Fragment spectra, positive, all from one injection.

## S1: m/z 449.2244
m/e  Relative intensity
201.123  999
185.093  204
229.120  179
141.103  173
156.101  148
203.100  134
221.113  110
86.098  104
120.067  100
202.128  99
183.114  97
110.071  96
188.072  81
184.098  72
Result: Small ions: 141.103 C7H13N2O+, 110.071 C5H8N3+. RT = 0.9 min

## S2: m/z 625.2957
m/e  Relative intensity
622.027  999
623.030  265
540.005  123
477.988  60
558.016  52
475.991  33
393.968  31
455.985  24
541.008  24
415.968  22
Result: Ion formula probably C29H42N6NaO8+. This spectrum alone may not be enough to confirm it. Some main peaks are unassigned, so the spectrum may be mixed. RT = 4.2 min

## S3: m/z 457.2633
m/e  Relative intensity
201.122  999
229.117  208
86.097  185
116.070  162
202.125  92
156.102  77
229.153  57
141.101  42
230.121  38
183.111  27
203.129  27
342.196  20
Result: Small ions: 116.070 C5H10NO2+, 86.097 C5H12N+. RT = 3.8 min

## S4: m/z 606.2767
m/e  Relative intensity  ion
201.122  999
120.081  505  C8H10N+
229.118  344  C10H17N2O4+
231.098  252  C9H15N2O5+
187.143  164
116.069  153
263.103  140  C13H15N2O4+
215.137  133
227.102  125
328.146  108
491.216  102  C23H31N4O8+
314.206  90  C10H28N5O6+
376.185  85
199.112  77  C14H15O+
Result: Ion formula probably C28H40N5O10+. Confidence 0.52. RT = 4.0 min

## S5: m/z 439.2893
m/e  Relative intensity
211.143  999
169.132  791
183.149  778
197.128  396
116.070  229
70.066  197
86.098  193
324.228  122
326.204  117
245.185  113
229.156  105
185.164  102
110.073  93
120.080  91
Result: Small ions: 116.070 C5H10NO2+, 70.066 C4H8N+. RT = 3.9 min

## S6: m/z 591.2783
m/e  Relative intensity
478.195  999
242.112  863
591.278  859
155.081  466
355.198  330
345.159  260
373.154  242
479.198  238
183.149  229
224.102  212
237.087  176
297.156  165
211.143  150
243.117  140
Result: Unassigned. RT = 3.0 min

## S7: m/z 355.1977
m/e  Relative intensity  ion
141.103  999  C7H13N2O+
169.097  961  C8H13N2O2+
129.103  470  C6H13N2O+
116.071  315  C5H10NO2+
187.109  271  C8H15N2O3+
70.067  182
186.123  144
86.098  123
284.160  122  C13H22N3O4+
142.106  120
261.155  103
204.136  102
240.134  100
199.107  97
Result: [M+H]+ of C16H26N4O5; a weak lead is CC(N)C(=O)N1CCCC1C(=O)NC(C)C(=O)N1CCCC1C(=O)O or something close to it. Confidence 0.50. RT = 0.5 min.
Structure candidates for C16H26N4O5 [M+H]+, most likely first: CC(N)C(=O)N1CCCC1C(=O)NC(C)C(=O)N1CCCC1C(=O)O: 50%; none of these: 50%

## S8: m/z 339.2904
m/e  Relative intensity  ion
339.292  999  C21H39O3+ precursor
121.102  408  C9H13+
95.088  329
135.116  309  C10H15+
97.103  208
109.100  164
149.133  155  C11H17+
81.071  147
107.087  146  C8H11+
83.087  143  C6H11+
69.071  125
123.117  120  C9H15+
93.071  112  C7H9+
79.055  110  C6H7+
Result: Ion formula C21H39O3+; adduct and structure open. Class: Glycerolipids. This scan alone may not settle the call. Confidence 0.98. RT = 8.6 min

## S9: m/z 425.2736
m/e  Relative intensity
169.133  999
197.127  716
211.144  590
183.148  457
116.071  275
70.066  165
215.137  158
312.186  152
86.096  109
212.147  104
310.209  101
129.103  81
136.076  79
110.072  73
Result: Small ions: 129.103 C6H13N2O+, 116.071 C5H10NO2+, 110.072 C5H8N3+, 86.096 C5H12N+. RT = 3.6 min

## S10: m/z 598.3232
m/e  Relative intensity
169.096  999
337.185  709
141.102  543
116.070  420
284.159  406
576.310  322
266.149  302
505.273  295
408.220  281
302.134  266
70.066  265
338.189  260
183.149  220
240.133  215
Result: Small ions: 116.070 C5H10NO2+, 70.066 C4H8N+. RT = 3.5 min

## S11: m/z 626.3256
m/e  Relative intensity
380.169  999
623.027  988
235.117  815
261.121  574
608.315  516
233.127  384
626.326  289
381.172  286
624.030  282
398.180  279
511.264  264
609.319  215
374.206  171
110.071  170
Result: Losses from the precursor: H2O to 608.315. Small ions: 110.071 C5H8N3+. RT = 3.3 min

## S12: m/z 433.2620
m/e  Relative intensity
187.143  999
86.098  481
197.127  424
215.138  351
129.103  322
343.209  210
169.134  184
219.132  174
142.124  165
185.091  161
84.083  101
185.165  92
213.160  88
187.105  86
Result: Small ions: 169.134 C9H17N2O+, 129.103 C6H13N2O+. RT = 3.1 min

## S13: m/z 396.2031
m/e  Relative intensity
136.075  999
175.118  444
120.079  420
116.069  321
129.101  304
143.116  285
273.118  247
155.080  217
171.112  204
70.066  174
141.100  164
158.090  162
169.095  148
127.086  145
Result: Small ions: 70.066 C4H8N+. RT = 3.1 min

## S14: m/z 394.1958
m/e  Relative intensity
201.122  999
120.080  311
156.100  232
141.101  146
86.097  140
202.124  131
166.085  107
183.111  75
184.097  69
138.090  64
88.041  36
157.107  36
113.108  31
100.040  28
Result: Small ions: 120.080 C8H10N+, 86.097 C5H12N+. RT = 3.9 min

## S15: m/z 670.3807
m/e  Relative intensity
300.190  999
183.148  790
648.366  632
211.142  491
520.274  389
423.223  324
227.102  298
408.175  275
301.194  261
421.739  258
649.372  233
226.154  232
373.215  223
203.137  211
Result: No confident match or formula. RT = 3.7 min

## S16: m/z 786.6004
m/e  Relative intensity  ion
184.073  999  C5H15NO4P+
786.602  191  C44H85NO8P+ precursor
185.077  102
783.568  76
146.986  62
124.999  56
723.499  51
784.576  50
724.489  48
310.931  44
600.505  41
Result: Ion formula C44H85NO8P+; adduct and structure open. Class: Glycerophospholipids. This scan alone may not settle the call. Confidence 0.94. RT = 9.6 min

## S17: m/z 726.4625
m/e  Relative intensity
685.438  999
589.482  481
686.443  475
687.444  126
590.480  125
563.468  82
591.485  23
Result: Ranked ion formulas (unconfirmed): C39H70NO7P2+, score 0.28. RT = 11.8 min

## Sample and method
Source given for the study: food metagenome
Acquired on: maXis
Material: beef
Method: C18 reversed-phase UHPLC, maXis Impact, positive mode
Extract: ethanol
Project: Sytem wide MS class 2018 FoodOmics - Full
